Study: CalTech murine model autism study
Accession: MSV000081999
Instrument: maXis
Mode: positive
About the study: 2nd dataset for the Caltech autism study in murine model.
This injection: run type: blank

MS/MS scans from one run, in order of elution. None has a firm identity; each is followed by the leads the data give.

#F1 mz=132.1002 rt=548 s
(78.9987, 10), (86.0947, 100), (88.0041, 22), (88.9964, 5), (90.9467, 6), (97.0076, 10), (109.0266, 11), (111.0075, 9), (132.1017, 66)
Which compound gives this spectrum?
Neutral losses: CH2O2 to 86.0947. Formula: undetermined. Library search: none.

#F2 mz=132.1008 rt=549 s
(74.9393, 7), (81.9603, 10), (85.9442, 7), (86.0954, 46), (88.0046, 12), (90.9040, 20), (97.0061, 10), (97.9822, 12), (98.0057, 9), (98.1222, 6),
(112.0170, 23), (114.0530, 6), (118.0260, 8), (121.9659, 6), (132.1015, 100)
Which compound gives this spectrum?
Tentative composition C6H14NO2+. A better scan would help confirm this.

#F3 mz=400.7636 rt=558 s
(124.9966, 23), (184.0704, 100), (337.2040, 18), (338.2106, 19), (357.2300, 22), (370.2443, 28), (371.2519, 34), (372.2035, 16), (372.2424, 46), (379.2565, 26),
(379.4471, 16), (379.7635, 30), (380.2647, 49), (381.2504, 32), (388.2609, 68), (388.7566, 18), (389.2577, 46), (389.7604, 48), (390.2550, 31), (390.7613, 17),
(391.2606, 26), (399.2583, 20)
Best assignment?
Formula: undetermined. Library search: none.

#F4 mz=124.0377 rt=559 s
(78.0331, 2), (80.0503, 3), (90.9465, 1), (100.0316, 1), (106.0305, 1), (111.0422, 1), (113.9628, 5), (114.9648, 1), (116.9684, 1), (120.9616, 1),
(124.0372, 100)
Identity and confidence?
Neutral losses: CH2O2 to 78.0331. Formula: undetermined. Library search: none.

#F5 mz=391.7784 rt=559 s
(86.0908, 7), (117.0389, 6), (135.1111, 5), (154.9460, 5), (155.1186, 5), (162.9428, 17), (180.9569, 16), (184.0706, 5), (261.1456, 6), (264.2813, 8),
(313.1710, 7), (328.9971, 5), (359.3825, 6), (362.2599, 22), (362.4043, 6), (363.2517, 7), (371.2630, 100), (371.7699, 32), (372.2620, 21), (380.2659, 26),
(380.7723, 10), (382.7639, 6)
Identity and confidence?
Neutral losses: HF to 371.7699. Formula: undetermined. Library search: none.

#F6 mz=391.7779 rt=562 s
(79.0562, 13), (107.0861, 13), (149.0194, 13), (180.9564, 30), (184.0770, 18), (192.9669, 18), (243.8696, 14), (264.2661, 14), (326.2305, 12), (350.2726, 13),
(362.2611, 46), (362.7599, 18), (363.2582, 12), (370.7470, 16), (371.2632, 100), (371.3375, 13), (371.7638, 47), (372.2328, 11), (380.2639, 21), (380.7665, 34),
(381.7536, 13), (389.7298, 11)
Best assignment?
Formula: undetermined. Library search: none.

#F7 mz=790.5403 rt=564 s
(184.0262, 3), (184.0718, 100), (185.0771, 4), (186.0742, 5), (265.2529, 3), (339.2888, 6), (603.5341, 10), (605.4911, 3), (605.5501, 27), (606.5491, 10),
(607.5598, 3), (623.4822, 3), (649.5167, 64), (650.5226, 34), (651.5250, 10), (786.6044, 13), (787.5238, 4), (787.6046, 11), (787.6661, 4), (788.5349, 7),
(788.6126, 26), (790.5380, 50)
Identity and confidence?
Tentative composition C45H77NO8P+. Likely class: Glycerophospholipids. A better scan would help confirm this.
Peaks: m/z 790.5380 precursor; m/z 650.5226 C39H73NO4P+; m/z 649.5167 C43H69O4+; m/z 605.5501 C39H73O4+; m/z 603.5341 C39H71O4+; m/z 339.2888 C21H39O3+; m/z 184.0718 C5H15NO4P+

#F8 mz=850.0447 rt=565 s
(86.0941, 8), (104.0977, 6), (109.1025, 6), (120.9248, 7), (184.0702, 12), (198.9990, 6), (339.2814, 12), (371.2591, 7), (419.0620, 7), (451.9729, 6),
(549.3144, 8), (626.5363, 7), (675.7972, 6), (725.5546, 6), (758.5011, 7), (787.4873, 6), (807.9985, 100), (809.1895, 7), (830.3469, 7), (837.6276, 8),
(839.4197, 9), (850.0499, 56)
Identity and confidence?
Neutral losses: C3H6 to 807.9985. Formula: undetermined. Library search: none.
